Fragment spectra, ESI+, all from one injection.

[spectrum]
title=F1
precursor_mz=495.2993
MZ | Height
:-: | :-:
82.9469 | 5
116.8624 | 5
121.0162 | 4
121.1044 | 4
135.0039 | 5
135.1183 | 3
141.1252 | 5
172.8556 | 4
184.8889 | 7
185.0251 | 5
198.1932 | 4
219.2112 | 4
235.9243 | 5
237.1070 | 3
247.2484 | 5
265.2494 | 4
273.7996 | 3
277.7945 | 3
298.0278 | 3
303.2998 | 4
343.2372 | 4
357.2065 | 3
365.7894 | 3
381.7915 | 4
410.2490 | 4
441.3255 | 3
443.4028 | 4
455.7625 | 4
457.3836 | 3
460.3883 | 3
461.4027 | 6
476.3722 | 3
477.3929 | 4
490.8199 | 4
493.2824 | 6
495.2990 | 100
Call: Composition C29H45NaO3P+; not identified further. Another ion of the same compound would help confirm this. Elutes at 354 s.

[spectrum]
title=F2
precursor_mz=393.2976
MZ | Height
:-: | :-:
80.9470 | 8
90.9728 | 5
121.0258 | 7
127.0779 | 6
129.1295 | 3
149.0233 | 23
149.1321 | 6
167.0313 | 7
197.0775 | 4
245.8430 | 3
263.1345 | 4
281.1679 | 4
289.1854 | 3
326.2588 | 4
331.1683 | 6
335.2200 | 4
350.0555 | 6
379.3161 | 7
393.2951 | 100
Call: Best ion formula, uncertain: C22H42NaO4+. This scan alone may not settle the call. Elutes at 355 s.

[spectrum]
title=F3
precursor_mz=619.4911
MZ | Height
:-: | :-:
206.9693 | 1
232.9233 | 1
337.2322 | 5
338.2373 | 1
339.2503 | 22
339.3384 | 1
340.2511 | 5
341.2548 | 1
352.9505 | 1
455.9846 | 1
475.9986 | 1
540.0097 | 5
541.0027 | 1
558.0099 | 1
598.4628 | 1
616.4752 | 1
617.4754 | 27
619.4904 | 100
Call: Best ion formula, uncertain: C36H68NaO6+. Another ion of the same compound would help confirm this. Elutes at 356 s.

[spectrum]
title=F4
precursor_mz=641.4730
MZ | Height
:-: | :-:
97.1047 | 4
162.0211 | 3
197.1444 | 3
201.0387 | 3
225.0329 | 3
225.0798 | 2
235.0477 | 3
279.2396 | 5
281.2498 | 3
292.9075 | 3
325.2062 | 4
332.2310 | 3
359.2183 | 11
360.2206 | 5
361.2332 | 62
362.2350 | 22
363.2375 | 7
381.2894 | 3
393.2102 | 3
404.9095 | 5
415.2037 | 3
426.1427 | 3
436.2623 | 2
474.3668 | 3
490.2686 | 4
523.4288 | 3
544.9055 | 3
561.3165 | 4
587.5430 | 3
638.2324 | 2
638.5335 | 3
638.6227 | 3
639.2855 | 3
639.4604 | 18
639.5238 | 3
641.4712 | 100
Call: Best ion formula, uncertain: C40H65O6+. This scan alone may not settle the call. Elutes at 356 s.
Fragment ions: 641.4712 precursor; 523.4288 C39H55+ (loss of CH10O6); 361.2332 C22H33O4+; 359.2183 C22H31O4+; 281.2498 C18H33O2+; 201.0387 C8H9O6+

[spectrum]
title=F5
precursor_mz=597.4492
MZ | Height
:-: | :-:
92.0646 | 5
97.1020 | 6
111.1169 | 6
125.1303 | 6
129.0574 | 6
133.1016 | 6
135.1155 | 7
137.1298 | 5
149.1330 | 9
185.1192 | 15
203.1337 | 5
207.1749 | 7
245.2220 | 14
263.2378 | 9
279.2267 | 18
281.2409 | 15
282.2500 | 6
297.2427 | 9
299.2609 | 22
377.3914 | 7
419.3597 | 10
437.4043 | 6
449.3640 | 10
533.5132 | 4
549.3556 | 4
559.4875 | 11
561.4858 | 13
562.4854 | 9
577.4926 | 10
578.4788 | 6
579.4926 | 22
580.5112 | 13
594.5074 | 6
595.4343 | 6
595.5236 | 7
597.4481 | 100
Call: Low-mass fragments fit 149.1330 C11H17+, 111.1169 C8H15+, 97.1020 C7H13+. Elutes at 358 s.

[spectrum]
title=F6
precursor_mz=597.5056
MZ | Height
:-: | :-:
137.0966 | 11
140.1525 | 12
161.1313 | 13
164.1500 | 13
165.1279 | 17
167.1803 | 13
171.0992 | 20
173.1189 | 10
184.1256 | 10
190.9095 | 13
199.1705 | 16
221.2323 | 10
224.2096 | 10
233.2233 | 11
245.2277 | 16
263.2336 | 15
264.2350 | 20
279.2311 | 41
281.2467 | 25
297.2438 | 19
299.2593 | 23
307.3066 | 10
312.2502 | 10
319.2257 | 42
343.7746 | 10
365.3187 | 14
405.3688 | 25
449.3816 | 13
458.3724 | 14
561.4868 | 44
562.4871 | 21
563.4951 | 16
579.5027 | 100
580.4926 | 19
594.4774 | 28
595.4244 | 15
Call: Best ion formula, uncertain: C36H69O6+. This scan alone may not settle the call. Elutes at 360 s.
Fragment ions: 579.5027 C36H67O5+ (loss of H2O); 561.4868 C36H65O4+ (loss of 2 H2O); 449.3816 C25H53O6+ (loss of C11H16); 405.3688 C27H49O2+ (loss of C9H20O4); 319.2257 C20H31O3+; 299.2593 C18H35O3+; 297.2438 C18H33O3+; 281.2467 C18H33O2+; 279.2311 C18H31O2+; 245.2277 C18H29+; 199.1705 C12H23O2+; 173.1189 C9H17O3+; 167.1803 C12H23+; 165.1279 C11H17O+; 161.1313 C12H17+; 137.0966 C9H13O+

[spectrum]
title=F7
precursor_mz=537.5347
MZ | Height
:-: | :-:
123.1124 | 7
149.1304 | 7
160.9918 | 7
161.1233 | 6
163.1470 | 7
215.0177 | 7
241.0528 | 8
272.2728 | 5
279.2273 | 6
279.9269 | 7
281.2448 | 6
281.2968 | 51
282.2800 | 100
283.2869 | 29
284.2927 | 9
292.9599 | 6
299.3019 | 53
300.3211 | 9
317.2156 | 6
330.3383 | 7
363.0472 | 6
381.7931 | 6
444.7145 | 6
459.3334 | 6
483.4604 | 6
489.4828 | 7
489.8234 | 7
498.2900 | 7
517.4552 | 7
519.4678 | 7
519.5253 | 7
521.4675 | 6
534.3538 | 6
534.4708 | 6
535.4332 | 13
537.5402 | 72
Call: Best ion formula, uncertain: C34H69N2O2+. Elutes at 361 s.
Fragment ions: 537.5402 precursor; 519.5253 C34H67N2O+ (loss of H2O); 489.4828 C32H61N2O+ (loss of C2H8O); 330.3383 C20H44NO2+; 282.2800 C18H36NO+; 281.2968 C18H37N2+; 281.2448 C18H33O2+; 163.1470 C12H19+
Ranked candidates for C34H68N2O2 [M+H]+: N-[2-(hexadecanoylamino)ethyl]hexadecanamide, CCCCCCCCCCCCCCCC(=O)NCCNC(=O)CCCCCCCCCCCCCCC 0.35; none of these 0.65

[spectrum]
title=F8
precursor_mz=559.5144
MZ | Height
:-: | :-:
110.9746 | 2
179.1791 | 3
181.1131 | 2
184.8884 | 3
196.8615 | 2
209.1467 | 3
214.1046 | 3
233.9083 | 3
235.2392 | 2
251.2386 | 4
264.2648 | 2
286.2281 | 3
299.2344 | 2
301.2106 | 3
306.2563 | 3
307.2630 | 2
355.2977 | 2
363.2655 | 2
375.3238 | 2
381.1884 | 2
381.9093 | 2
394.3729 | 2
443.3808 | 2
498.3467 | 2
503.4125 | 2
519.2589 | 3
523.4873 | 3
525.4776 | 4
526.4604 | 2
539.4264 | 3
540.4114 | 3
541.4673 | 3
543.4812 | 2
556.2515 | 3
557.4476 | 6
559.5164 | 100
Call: Composition C34H68N2NaO2+; not identified further. Another ion of the same compound would help confirm this. Elutes at 361 s.

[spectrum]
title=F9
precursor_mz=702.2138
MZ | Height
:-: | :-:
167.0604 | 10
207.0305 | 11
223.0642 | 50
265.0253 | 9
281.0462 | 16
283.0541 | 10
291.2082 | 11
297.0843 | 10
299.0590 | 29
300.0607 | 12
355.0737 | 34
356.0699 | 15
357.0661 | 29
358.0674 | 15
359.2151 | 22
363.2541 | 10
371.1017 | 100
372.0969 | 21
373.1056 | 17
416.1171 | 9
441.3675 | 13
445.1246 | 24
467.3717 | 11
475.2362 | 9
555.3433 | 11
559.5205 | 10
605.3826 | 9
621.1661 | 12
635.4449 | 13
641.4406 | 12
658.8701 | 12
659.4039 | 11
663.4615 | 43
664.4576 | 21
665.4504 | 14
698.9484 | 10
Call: Reads as siloxane background ion. This scan alone may not settle the call. Elutes at 364 s.

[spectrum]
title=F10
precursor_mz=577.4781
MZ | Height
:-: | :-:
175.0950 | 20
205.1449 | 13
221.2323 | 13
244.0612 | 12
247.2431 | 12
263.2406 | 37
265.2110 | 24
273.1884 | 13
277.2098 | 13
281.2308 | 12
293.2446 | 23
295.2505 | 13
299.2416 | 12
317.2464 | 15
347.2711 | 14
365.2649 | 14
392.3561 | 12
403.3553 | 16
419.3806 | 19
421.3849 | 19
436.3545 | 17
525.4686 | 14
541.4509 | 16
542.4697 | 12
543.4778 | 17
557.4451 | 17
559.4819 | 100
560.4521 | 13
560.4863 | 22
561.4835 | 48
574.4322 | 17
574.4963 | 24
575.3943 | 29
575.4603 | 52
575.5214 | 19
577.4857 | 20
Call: Best ion formula, uncertain: C36H65O5+. This scan alone may not settle the call. Some main peaks are unassigned, so the spectrum may be mixed. Elutes at 365 s.

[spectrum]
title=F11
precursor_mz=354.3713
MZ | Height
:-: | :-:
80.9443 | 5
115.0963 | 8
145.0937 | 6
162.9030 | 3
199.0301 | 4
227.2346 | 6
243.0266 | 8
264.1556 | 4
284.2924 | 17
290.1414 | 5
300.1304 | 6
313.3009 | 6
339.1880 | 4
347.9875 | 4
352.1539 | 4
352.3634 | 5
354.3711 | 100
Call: Best ion formula, uncertain: C23H48NO+. This scan alone may not settle the call. Elutes at 369 s.

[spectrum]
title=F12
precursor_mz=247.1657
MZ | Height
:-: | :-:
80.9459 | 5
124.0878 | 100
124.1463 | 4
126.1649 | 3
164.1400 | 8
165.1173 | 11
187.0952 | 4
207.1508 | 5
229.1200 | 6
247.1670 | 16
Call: Composition C12H19N6+; not identified further. This scan alone may not settle the call. Elutes at 372 s.
Fragment ions: 247.1670 precursor; 124.0878 C6H10N3+ (loss of C6H9N3)

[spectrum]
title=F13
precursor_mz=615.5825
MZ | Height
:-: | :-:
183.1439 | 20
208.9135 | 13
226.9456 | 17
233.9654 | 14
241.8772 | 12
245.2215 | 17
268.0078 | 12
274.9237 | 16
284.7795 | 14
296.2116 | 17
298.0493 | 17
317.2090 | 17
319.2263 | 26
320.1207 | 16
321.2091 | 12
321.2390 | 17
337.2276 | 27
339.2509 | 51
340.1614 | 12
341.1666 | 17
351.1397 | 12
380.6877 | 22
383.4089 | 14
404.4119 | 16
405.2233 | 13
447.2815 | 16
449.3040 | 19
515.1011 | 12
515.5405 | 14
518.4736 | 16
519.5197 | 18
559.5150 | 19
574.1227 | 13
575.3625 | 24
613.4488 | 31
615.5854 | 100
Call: Best ion formula, uncertain: C38H76N2NaO2+. Another ion of the same compound would help confirm this. Elutes at 372 s.

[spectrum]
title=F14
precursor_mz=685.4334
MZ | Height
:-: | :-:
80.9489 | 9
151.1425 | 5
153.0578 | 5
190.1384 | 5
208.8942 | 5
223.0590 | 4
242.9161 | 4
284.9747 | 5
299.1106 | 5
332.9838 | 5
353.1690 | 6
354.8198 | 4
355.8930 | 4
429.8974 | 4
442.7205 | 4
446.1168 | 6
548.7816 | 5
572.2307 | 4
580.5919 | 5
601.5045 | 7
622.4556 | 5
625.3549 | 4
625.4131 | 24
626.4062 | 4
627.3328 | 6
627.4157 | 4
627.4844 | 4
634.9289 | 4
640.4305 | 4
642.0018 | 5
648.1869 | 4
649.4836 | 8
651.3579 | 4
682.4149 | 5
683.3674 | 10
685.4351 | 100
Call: Composition C42H63NaO4P+; not identified further. Another ion of the same compound would help confirm this. Elutes at 376 s.

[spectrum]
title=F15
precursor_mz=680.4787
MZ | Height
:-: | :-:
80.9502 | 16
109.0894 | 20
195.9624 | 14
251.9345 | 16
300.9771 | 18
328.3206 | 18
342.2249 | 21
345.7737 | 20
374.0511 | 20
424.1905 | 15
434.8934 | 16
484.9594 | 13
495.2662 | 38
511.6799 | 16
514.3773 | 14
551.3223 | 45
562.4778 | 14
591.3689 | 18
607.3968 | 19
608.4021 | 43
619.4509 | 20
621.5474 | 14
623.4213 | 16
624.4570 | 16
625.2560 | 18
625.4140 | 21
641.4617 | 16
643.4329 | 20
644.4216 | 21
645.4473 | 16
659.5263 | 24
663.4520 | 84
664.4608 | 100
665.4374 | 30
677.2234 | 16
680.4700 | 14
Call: Best ion formula, uncertain: C42H67NO4P+. This scan alone may not settle the call. Elutes at 379 s.

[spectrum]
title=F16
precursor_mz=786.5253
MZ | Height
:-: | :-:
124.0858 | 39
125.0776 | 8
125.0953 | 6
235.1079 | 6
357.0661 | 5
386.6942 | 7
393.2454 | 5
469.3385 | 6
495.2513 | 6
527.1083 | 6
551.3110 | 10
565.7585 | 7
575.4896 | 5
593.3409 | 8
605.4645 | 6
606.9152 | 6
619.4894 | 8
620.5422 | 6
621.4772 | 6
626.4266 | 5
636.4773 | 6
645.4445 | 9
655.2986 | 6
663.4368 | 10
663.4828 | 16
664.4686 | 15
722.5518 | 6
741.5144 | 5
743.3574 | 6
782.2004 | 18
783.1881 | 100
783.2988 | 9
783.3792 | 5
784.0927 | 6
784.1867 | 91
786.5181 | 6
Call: Best ion formula, uncertain: C42H77NO10P+. This scan alone may not settle the call. Some main peaks are unassigned, so the spectrum may be mixed. Elutes at 384 s.

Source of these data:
Sample origin: Homo sapiens
Acquired on: maXis
Preparation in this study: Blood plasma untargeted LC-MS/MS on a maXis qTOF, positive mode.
Run details: method: LC-MS/MS positive mode maXis; time: 300 min after dosing; treatment: probe drugs (omeprazole, dextromethorphan, caffeine, midazolam); clinical group: after antibiotics; material: blood plasma
Data set: INN - Drug Metabolism Blood
Tags: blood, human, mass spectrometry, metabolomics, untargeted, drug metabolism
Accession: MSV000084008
